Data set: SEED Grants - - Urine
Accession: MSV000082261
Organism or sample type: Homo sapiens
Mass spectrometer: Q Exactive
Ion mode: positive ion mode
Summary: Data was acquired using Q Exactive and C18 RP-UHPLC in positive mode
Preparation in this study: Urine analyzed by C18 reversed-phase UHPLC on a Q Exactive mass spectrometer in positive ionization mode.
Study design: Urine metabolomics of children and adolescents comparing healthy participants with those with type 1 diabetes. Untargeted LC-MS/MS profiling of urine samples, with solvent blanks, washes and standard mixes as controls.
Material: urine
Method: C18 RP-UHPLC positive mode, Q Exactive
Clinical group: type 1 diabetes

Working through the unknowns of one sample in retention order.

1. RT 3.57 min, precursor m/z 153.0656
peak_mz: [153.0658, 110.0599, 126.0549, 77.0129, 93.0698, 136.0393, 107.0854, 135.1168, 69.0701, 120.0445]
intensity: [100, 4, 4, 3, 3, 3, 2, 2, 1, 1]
ion: ["C7H9N2O2+ (precursor)", "C6H8NO+ (loss of HNCO)", "C6H8NO2+ (loss of HCN)", "C4HN2+ (loss of C3H8O2)", null, "C7H6NO2+ (loss of NH3)", null, null, "C5H9+ (loss of C2N2O2)", null]
Call: [M+H]+ of C7H8N2O2, probably N1-Methyl-2-pyridone-5-carboxamide, Cn1cc(C(N)=O)ccc1=O. (p = 0.80).
Ranked candidates for C7H8N2O2 [M+H]+: N1-Methyl-2-pyridone-5-carboxamide, Cn1cc(C(N)=O)ccc1=O (0.80); none of these (0.20)

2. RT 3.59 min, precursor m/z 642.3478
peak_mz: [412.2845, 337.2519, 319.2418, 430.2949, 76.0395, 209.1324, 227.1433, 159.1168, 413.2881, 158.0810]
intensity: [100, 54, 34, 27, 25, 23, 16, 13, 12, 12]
ion: ["C26H38NO3+", "C24H33O+", "C24H31+", "C26H40NO4+", "C2H6NO2+", "C16H17+", "C16H19O+", "C12H15+", null, "C7H12NO3+"]
Call: Tentatively CC(CCC(=O)NCC(=O)O)C1CCC2C3C(O)CC4CC(OC5OC(C(=O)O)C(O)C(O)C5O)CCC4(C)C3CC(O)C12C or a related isomer (C32H51NO12, [M+H]+). Likely class: Steroids and steroid derivatives. (p = 0.52).
Ranked candidates for C32H51NO12 [M+H]+: CC(CCC(=O)NCC(=O)O)C1CCC2C3C(O)CC4CC(OC5OC(C(=O)O)C(O)C(O)C5O)CCC4(C)C3CC(O)C12C (0.19); CC(CCC(=O)NCC(=O)O)C1CCC2C3CCC4CC(OC5OC(C(=O)O)C(O)C(O)C5O)CC(O)C4(C)C3CC(O)C12C (0.04); CC(CCC(=O)NCC(=O)O)C1CCC2C3C(O)CC4CC(O)CCC4(C)C3CC(OC3OC(C(=O)O)C(O)C(O)C3O)C12C (in silico) (0.03); none of these (0.74)

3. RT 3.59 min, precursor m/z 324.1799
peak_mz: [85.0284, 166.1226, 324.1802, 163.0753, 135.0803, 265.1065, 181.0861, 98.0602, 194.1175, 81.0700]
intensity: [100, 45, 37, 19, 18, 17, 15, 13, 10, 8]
ion: ["C4H5O2+", "C10H16NO+", "C17H26NO5+ (precursor)", "C10H11O2+", "C9H11O+", "C14H17O5+ (loss of C3H9N)", "C10H13O3+", "C5H8NO+", "C11H16NO2+", "C6H9+"]
Call: Ion C17H26NO5+, likely [M+H]+ of C17H25NO5; structure open. Likely class: Fatty Acyls. (p = 0.81)

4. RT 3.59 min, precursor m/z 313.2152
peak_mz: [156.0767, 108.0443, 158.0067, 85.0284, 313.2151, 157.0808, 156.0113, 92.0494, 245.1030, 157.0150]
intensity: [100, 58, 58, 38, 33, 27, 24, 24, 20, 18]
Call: Ion formula probably C21H29O2+. A better scan would help confirm this. Much of the strong signal is not assigned to this ion.

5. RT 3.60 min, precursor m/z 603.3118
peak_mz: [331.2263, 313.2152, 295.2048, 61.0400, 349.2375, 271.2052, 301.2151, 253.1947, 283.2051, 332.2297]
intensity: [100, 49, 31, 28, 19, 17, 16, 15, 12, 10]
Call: Ranked ion formulas (unconfirmed): C28H47N2O12+ 0.27.

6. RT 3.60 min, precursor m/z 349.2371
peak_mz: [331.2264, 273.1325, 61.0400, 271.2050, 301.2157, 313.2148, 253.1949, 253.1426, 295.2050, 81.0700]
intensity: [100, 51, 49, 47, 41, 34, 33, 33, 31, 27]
ion: ["C21H31O3+ (loss of H2O)", null, null, "C19H27O+ (loss of C2H6O3)", "C20H29O2+ (loss of CH4O2)", "C21H29O2+ (loss of 2 H2O)", "C19H25+ (loss of C2H8O4)", "C14H21O4+ (loss of C7H12)", "C21H27O+ (loss of 3 H2O)", "C6H9+"]
Call: Ion C21H33O4+, likely [M+H]+ of C21H32O4; structure open. (p = 0.77).
Ranked candidates for C21H32O4 [M+H]+: Alfadolone, CC12CC(=O)C3C(CCC4CC(O)CCC43C)C1CCC2C(=O)CO (0.14); CC(=O)C1(O)CCC2C3CCC4CC(O)CCC4(C)C3C(=O)CC21C (0.10); none of these (0.76)

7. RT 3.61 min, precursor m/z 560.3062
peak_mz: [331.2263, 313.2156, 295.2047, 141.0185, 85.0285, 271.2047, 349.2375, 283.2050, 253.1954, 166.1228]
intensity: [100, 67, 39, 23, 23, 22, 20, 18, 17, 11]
ion: ["C21H31O3+", null, "C21H27O+", "C6H5O4+", "C4H5O2+", "C19H27O+", "C21H33O4+", "C20H27O+", "C19H25+", "C10H16NO+"]
Call: Ion C27H46NO11+, likely [M+NH4]+ of C27H42O11; structure open. Likely class: Steroids and steroid derivatives. (p = 0.89).
Ranked candidates for C27H42O11 [M+NH4]+: CC12CCC(OC3OC(C(=O)O)C(O)C(O)C3O)CC1CCC1C2C(O)CC2(C)C1CCC2(O)C(=O)CO (0.12); Cortolone-3-glucuronide, CC12CC(OC3OC(C(=O)O)C(O)C(O)C3O)CCC1CCC1C2C(=O)CC2(C)C1CCC2(O)C(O)CO (0.09); none of these (0.79)

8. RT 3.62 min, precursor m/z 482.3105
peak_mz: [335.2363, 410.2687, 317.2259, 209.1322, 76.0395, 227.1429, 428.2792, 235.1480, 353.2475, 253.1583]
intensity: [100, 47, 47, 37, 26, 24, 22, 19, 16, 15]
ion: ["C24H31O+", "C26H36NO3+ (loss of H8O4)", "C24H29+", "C16H17+", "C2H6NO2+", "C16H19O+", "C26H38NO4+ (loss of 3 H2O)", "C18H19+", "C24H33O2+", "C18H21O+"]
Call: Ion C26H44NO7+, likely [M+H]+ of C26H43NO7; structure open. A better scan would help confirm this. (p = 0.91)
